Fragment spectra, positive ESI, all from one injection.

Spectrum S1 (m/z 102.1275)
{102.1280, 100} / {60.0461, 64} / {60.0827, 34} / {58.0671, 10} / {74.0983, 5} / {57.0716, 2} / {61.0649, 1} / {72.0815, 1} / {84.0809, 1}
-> Tentative composition C6H16N+. Eluted at 462 s.

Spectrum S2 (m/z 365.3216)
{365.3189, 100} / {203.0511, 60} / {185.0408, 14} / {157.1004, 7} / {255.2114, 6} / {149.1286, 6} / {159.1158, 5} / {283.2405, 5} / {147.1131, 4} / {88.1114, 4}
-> Tentative composition C27H41+. This ion alone may not settle the call. Eluted at 574 s.

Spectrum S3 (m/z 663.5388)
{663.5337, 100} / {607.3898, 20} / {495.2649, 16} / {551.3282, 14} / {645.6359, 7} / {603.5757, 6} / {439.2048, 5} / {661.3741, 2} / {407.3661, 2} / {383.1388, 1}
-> Tentative composition C39H76KO5+. This ion alone may not settle the call. Eluted at 531 s.

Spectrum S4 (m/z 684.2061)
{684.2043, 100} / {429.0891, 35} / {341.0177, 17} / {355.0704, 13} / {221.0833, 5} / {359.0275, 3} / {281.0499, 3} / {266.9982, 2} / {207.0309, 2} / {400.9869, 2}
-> Likely siloxane background ion. Eluted at 486 s.

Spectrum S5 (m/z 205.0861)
{149.0219, 100} "C8H5O3+" / {163.9654, 13} / {121.0289, 13} "C7H5O2+" / {119.9770, 9} / {127.9524, 8} / {128.9528, 5} / {170.9679, 4} / {93.0329, 3} / {84.9950, 3} / {186.9919, 3}
-> Likely Monobutyl phthalate, CCCCOC(=O)c1ccccc1C(=O)O or a close isomer (C12H14O4, [M+H-H2O]+). Class: Benzene and substituted derivatives. Eluted at 528 s.
Candidates for C12H14O4 [M+H-H2O]+, with the chance of each: Monobutyl phthalate, CCCCOC(=O)c1ccccc1C(=O)O: 0.39 | other: 0.61

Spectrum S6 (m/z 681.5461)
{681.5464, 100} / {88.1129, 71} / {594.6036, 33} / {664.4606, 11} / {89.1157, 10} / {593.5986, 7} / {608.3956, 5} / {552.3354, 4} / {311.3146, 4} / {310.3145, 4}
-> Composition C42H74NaO5+; not identified further. This ion alone may not settle the call. Eluted at 492 s.

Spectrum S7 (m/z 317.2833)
{317.2830, 100} "C22H37O+ precursor" / {299.2726, 37} "C22H35+" / {256.9624, 16} / {233.2278, 14} "C17H29+" / {173.1337, 12} / {121.1004, 9} "C9H13+" / {131.0855, 9} "C10H11+" / {159.1143, 8} / {135.1172, 7} "C10H15+" / {219.2091, 6} "C16H27+"
-> Tentative composition C22H37O+. Eluted at 498 s.

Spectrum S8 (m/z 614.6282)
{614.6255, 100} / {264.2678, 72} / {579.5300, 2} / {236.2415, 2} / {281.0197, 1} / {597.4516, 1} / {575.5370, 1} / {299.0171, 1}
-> Formula candidates: C42H80NO+, score 0.11. Eluted at 537 s.

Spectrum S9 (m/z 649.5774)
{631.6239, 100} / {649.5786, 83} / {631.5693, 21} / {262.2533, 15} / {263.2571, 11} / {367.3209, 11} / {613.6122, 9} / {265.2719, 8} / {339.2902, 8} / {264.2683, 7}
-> Composition C41H77O5+; not identified further. Eluted at 514 s.

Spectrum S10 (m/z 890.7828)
{890.7861, 100} "C55H104NO7+ precursor" / {591.5007, 74} "C37H67O5+" / {603.5370, 35} "C39H71O4+" / {619.5319, 10} "C39H71O5+" / {575.5051, 9} "C37H67O4+" / {873.7583, 5} "C55H101O7+" / {577.5162, 2} / {590.4884, 2} / {601.5248, 2} / {855.7500, 2}
-> Tentative composition C55H104NO7+. Eluted at 568 s.

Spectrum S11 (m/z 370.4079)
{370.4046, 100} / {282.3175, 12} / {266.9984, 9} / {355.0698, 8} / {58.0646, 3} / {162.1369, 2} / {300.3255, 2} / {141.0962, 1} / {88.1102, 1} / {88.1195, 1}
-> Composition C24H52NO+; not identified further. This scan alone may not settle the call. Eluted at 506 s.

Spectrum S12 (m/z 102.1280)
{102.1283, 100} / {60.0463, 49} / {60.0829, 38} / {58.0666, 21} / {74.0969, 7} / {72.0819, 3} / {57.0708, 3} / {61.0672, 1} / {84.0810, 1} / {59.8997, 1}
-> Tentative composition C6H16N+. Eluted at 503 s.

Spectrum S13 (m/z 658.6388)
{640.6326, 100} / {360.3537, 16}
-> Likely inorganic or metal-containing ion. This scan alone may not settle the call. Eluted at 557 s.

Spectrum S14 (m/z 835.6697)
{835.6686, 100} "C47H93N2NaO6P+ precursor" / {776.5956, 29} "C44H84NNaO6P+" / {652.6017, 16} / {832.9780, 1}
-> Likely the lipid SM 42:2;O2 (C47H93N2O6P, [M+Na]+). Eluted at 471 s.

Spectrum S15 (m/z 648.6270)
{648.6306, 100} "C42H82NO3+ precursor" / {630.6203, 81} "C42H80NO2+" / {630.5562, 30} / {282.2787, 7} "C18H36NO+" / {313.2755, 6} / {556.5184, 5} / {314.2776, 5} / {612.6083, 4} "C42H78NO+" / {318.2879, 4} / {392.3256, 4}
-> Ion C42H82NO3+, likely [M+H]+ of C42H81NO3; structure open. This scan alone may not settle the call. Eluted at 497 s.

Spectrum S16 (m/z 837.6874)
{837.6841, 100} "C47H95N2NaO6P+ precursor" / {778.6118, 25} "C44H86NNaO6P+" / {654.6185, 12} / {834.9897, 1} / {834.6888, 1}
-> Likely the lipid SM 42:1;O2 (C47H95N2O6P, [M+Na]+). Eluted at 504 s.

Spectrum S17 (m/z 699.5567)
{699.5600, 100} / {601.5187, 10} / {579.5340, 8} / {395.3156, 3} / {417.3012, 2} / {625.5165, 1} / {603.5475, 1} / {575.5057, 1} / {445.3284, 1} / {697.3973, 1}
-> Formula candidates: C44H75O6+, score 0.30. Eluted at 525 s.

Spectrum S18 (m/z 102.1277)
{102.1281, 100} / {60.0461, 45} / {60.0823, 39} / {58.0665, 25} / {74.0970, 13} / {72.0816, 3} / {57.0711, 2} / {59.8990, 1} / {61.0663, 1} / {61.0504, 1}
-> Tentative composition C6H16N+. Eluted at 574 s.

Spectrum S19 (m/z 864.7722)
{864.7679, 100} "C53H102NO7+ precursor" / {565.4831, 53} "C35H65O5+" / {577.5206, 42} "C37H69O4+" / {591.5001, 32} "C37H67O5+" / {519.4430, 10} "C33H59O4+" / {847.7385, 6} "C53H99O7+" / {549.4877, 4} "C35H65O4+" / {621.4905, 2} / {619.5317, 2} "C39H71O5+" / {847.6831, 2}
-> Ion C53H102NO7+, likely [M+NH4]+ of C53H98O7; structure open. Eluted at 573 s.

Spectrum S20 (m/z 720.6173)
{720.6169, 100} "C44H82NO6+ precursor" / {579.5356, 24} "C37H71O4+" / {423.3479, 19} "C26H47O4+" / {395.3155, 16} "C24H43O4+" / {421.3320, 15} "C26H45O4+" / {601.5215, 13} "C39H69O4+" / {629.5520, 10} "C41H73O4+" / {703.6146, 6} / {685.6077, 6} / {184.0717, 6}
-> Tentative composition C44H82NO6+. Eluted at 532 s.

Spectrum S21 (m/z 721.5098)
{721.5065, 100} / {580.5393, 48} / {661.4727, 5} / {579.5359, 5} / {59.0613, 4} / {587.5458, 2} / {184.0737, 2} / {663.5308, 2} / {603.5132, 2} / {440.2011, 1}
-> Tentative composition C44H70N2O4P+. This ion alone may not settle the call. Eluted at 461 s.

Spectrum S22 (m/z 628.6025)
{628.6072, 100} "C42H78NO2+ precursor" / {262.2533, 27} "C18H32N+" / {615.5844, 17} / {610.5967, 8} / {593.5450, 5} / {280.2643, 4} "C18H34NO+" / {264.2684, 3} "C18H34N+" / {250.2532, 2} "C17H32N+" / {598.5953, 2} "C41H76NO+" / {411.3494, 1}
-> Likely the lipid Cer 42:3;O2 (C42H79NO3, [M+H-H2O]+). Eluted at 491 s.

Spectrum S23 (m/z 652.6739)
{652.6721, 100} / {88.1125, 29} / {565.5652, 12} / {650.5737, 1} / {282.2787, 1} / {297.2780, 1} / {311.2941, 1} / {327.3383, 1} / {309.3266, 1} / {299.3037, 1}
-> Small ions: 88.1125 C5H14N+. Formula candidates: C46H86N+, score 0.33. Eluted at 463 s.

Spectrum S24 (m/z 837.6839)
{837.6859, 100} "C47H95N2NaO6P+ precursor" / {778.6119, 27} "C44H86NNaO6P+" / {654.6188, 12} / {834.9883, 1} / {632.6361, 1} / {146.9810, 1}
-> Likely the lipid SM 42:1;O2 (C47H95N2O6P, [M+Na]+). Eluted at 479 s.

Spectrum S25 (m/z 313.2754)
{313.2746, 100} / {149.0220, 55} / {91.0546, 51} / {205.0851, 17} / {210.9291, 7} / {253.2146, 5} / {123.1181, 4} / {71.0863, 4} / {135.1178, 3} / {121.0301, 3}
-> Small ions: 91.0546 C7H7+, 71.0863 C5H11+. Commonly read as 91.0546 (benzyl or tropylium), though other structures fit. Eluted at 533 s.

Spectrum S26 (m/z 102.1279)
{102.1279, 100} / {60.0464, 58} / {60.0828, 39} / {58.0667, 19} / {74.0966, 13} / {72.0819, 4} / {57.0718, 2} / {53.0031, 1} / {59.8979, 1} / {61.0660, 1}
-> Tentative composition C6H16N+. Eluted at 531 s.

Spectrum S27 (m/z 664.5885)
{629.5545, 100} / {339.2913, 84} / {365.3076, 64} / {664.5911, 38} "C41H78NO5+ precursor" / {647.5651, 30} / {291.2690, 5} "C20H35O+" / {273.2588, 3} / {367.3221, 2} / {265.2534, 2} / {337.2753, 2}
-> Composition C41H78NO5+; not identified further. Eluted at 491 s.

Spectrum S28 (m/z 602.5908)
{602.5896, 100} "C40H76NO2+ precursor" / {236.2365, 21} "C16H30N+" / {262.2521, 20} "C18H32N+" / {584.5804, 8} / {280.2633, 4} "C18H34NO+" / {567.5273, 3} / {254.2468, 2} "C16H32NO+" / {264.2689, 2} "C18H34N+" / {224.2373, 2} "C15H30N+" / {250.2510, 2} "C17H32N+"
-> A weak lead: Cer 40:2;O2, C40H77NO3, [M+H-H2O]+. Eluted at 485 s.

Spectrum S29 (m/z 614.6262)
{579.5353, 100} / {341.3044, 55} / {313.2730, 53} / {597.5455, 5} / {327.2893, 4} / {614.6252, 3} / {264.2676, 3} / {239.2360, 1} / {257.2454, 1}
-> Tentative composition C42H80NO+. This ion alone may not settle the call. Some main peaks are unassigned, so the spectrum may be mixed. Eluted at 503 s.

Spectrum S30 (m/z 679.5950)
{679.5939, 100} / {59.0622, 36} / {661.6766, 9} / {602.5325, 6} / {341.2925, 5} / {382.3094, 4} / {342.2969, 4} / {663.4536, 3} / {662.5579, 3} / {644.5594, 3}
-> Tentative composition C41H79N2O5+. This ion alone may not settle the call. Eluted at 486 s.

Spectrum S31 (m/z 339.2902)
{339.2908, 100} "C21H39O3+ precursor" / {69.0715, 13} / {135.1165, 11} "C10H15+" / {121.1011, 10} "C9H13+" / {55.0565, 10} / {83.0865, 10} "C6H11+" / {95.0859, 10} "C7H11+" / {265.2527, 9} "C18H33O+" / {81.0708, 8} "C6H9+" / {97.1015, 7} "C7H13+"
-> Composition C21H39O3+; not identified further. Possibly formed in the source. Eluted at 480 s.

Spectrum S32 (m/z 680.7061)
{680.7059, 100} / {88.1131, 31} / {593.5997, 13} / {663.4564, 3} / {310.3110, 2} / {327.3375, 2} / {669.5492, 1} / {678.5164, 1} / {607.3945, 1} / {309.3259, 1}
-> Small ions: 88.1131 C5H14N+. Formula candidates: C48H90N+, score 0.48; C43H90N3O2+, score 0.08. Eluted at 494 s.

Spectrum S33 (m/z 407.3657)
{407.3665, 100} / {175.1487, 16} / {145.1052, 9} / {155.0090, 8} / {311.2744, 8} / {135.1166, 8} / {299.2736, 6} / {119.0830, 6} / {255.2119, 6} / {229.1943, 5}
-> Small ions: 135.1166 C10H15+. Eluted at 554 s.

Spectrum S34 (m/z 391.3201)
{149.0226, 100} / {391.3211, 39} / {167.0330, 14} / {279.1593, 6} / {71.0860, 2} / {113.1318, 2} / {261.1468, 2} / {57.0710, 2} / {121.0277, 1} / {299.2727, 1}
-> Tentative composition C25H43O3+. This scan alone may not settle the call. Eluted at 498 s.

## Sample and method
Run type: pooled QC
Method: QTOF positive mode
Dataset: Metabolomics Workbench ST000685 - GNPS - Lipidomics analysis for human liver cell lines
Repository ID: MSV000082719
